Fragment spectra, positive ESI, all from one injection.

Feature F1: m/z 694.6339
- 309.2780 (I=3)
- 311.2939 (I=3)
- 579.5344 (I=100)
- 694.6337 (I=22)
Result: Tentative composition C43H84NO5+. It comes off at 7.6 min.
Peak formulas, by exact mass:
694.6337 = C43H84NO5+ precursor
579.5344 = C37H71O4+

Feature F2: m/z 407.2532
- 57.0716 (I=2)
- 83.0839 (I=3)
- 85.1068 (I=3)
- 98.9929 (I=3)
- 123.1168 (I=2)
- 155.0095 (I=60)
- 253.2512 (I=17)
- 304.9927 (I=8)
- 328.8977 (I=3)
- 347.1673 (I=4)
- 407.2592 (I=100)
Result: Ranked ion formulas (unconfirmed): C22H35N2O5+, score 0.13. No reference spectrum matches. It comes off at 7.8 min.

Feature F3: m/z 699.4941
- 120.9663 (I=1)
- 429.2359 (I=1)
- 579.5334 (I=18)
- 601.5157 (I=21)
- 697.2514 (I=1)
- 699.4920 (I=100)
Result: C37H73NaO8P+; most likely C37H73O8P as [M+Na]+. No structure assigned. Likely class: Glycerophospholipids. A better scan would help confirm this. It comes off at 7.9 min.
Peak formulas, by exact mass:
699.4920 = C37H73NaO8P+ precursor
601.5157 = C37H70NaO4+ loss of H3PO4
579.5334 = C35H72NaO4+
429.2359 = C20H39NaO6P+

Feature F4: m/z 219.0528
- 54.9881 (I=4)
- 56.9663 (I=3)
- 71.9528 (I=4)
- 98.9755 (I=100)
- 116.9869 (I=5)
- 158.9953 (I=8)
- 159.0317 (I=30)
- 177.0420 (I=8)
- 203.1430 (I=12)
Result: Losses from the precursor: C2H4O2 to 159.0317. Ranked ion formulas (unconfirmed): C8H12ClN2O3+, score 0.09. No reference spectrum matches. It comes off at 7.9 min.

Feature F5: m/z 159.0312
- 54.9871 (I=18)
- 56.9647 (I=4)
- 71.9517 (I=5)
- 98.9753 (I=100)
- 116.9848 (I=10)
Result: Likely inorganic or metal-containing ion. It comes off at 8.0 min.

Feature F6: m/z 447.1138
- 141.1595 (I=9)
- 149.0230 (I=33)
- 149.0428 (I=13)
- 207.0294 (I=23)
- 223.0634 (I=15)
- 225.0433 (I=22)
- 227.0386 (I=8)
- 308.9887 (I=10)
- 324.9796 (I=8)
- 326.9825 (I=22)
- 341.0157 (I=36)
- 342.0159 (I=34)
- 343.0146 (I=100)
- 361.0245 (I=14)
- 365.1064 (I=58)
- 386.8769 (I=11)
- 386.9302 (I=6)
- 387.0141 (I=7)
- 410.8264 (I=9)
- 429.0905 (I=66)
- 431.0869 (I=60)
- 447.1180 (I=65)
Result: Likely metal adduct ion. It comes off at 8.4 min.

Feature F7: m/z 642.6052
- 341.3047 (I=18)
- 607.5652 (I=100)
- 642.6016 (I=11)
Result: Tentative composition C39H80NO5+. It comes off at 8.9 min.
Peak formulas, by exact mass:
642.6016 = C39H80NO5+ precursor
607.5652 = C39H75O4+ loss of H2O + NH3
341.3047 = C21H41O3+

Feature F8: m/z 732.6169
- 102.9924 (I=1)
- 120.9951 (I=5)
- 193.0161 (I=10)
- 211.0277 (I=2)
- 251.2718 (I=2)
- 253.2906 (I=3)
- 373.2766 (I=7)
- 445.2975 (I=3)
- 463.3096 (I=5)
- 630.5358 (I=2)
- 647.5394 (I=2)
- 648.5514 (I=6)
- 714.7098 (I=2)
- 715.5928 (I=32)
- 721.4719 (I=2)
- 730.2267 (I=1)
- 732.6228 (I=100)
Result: Ranked ion formulas (unconfirmed): C42H86NO6S+, score 0.11. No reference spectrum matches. It comes off at 9.1 min.

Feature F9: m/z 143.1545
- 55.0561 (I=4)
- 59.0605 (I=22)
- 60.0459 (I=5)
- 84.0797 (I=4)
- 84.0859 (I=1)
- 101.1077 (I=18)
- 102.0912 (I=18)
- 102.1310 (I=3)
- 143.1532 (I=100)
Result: C8H19N2+; most likely C8H18N2 as [M+H]+. No structure assigned. Likely class: Organonitrogen compounds. It comes off at 9.5 min.
Possible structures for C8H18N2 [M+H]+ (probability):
6% N,N'-di(propan-2-yl)ethene-1,2-diamine, CC(C)NC=CNC(C)C
6% N,N'-di(propan-2-yl)ethanimidamide, CC(=NC(C)C)NC(C)C
88% other
Peak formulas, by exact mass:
143.1532 = C8H19N2+ precursor
101.1077 = C5H13N2+ loss of C3H6
84.0797 = C5H10N+ loss of C3H9N
59.0605 = C2H7N2+ loss of C6H12

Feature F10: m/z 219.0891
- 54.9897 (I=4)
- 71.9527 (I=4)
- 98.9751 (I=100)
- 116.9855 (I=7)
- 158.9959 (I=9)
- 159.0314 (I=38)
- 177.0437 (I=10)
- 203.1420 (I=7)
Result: Likely metal adduct ion. It comes off at 9.5 min.

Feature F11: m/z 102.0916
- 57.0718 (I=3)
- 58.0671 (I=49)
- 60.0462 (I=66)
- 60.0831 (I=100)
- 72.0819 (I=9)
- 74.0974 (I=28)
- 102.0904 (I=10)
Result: Tentative composition C5H12NO+. It comes off at 9.8 min.

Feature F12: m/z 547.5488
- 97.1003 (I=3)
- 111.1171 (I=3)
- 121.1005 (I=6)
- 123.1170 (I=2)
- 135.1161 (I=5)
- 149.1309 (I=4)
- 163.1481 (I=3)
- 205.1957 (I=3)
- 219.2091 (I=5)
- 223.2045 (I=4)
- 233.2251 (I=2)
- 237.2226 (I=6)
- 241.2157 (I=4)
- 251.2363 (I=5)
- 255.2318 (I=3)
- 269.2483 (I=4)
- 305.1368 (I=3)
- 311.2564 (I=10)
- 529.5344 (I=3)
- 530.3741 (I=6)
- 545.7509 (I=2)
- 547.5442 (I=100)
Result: Losses from the precursor: H2O to 529.5344. Small ions: 163.1481 C12H19+, 135.1161 C10H15+, 123.1170 C9H15+, 121.1005 C9H13+, 111.1171 C8H15+, 97.1003 C7H13+. No formula scored well. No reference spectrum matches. It comes off at 9.9 min.

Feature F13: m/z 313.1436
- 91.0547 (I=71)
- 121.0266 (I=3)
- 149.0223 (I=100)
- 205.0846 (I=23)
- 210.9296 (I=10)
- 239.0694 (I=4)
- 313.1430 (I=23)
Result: [M+H]+ of C19H20O4; probably Benzyl butyl phthalate, CCCCOC(=O)c1ccccc1C(=O)OCc1ccccc1 or a near isomer. It comes off at 9.9 min.
Possible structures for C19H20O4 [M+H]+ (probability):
45% Benzyl butyl phthalate, CCCCOC(=O)c1ccccc1C(=O)OCc1ccccc1
55% other
Peak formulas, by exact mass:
313.1430 = C19H21O4+ precursor
205.0846 = C12H13O3+
149.0223 = C8H5O3+
91.0547 = C7H7+

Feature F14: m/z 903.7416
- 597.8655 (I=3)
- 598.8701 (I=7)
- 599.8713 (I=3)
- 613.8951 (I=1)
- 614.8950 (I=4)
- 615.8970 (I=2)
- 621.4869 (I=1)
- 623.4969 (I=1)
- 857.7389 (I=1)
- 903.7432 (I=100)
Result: Tentative composition C57H100NaO6+. It comes off at 10.3 min.

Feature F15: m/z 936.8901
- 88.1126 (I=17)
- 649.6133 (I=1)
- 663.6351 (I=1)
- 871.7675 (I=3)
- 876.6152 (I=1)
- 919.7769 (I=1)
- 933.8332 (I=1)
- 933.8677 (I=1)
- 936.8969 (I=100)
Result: Tentative composition C59H118NO6+. A better scan would help confirm this. It comes off at 10.9 min.
Peak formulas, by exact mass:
936.8969 = C59H118NO6+ precursor
649.6133 = C42H81O4+

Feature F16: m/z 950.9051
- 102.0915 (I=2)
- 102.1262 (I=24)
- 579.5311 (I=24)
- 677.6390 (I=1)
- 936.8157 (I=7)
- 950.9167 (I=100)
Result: Tentative composition C60H120NO6+. A better scan would help confirm this. It comes off at 10.9 min.
Peak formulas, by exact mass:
950.9167 = C60H120NO6+ precursor
677.6390 = C44H85O4+
579.5311 = C37H71O4+

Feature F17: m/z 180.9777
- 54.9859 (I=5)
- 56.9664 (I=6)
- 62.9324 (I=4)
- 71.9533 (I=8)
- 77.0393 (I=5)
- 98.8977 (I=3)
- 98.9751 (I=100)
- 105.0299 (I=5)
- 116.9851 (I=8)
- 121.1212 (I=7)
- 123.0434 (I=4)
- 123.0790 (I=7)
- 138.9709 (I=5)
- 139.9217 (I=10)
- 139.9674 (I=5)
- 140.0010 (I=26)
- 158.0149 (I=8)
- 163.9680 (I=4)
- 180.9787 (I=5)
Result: Likely inorganic or metal-containing ion. It comes off at 11.1 min.

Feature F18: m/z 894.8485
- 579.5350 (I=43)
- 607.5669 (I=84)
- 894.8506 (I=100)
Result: C56H112NO6+; most likely C56H108O6 as [M+NH4]+. No structure assigned. Likely class: Glycerolipids. A better scan would help confirm this. It comes off at 11.1 min.
Peak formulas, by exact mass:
894.8506 = C56H112NO6+ precursor
607.5669 = C39H75O4+
579.5350 = C37H71O4+

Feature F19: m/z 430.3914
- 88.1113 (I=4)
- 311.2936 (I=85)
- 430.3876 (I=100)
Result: Ranked ion formulas (unconfirmed): C25H52NO4+, score 0.59. If C25H52NO4+: fragment formulas: 311.2936 C20H39O2+, 88.1113 C5H14N+. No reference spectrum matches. It comes off at 11.8 min.

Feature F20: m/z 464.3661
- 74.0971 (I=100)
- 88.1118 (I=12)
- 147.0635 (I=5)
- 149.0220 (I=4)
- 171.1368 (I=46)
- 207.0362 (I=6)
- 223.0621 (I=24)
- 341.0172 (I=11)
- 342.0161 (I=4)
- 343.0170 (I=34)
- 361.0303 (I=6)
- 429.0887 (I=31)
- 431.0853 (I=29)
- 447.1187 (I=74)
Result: Small ions: 88.1118 C5H14N+, 74.0971 C4H12N+. No formula scored well. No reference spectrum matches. It comes off at 12.3 min.

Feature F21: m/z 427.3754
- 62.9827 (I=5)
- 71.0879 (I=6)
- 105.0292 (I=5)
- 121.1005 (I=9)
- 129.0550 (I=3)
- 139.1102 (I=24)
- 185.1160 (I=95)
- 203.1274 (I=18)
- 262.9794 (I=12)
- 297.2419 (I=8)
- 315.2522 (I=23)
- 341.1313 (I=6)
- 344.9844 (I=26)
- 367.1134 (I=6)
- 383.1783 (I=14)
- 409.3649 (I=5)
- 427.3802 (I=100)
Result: C26H51O4+; most likely C26H50O4 as [M+H]+. No structure assigned. Likely class: Fatty Acyls. It comes off at 12.5 min.
Possible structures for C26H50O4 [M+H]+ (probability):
30% Dioctyl sebacate, CCCCCCCCOC(=O)CCCCCCCCC(=O)OCCCCCCCC
16% bis (2ethylhexyl) sebacate, CCCCC(CC)COC(=O)CCCCCCCCC(=O)OCC(CC)CCCC
54% other
Peak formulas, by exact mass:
427.3802 = C26H51O4+ precursor
409.3649 = C26H49O3+ loss of H2O
315.2522 = C18H35O4+
297.2419 = C18H33O3+
203.1274 = C10H19O4+
185.1160 = C10H17O3+
139.1102 = C9H15O+
121.1005 = C9H13+

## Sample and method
Run details: run type: standard; material: lipid standards; method: QTOF positive mode
Title: Metabolomics Workbench ST000685 - GNPS - Lipidomics analysis for human liver cell lines
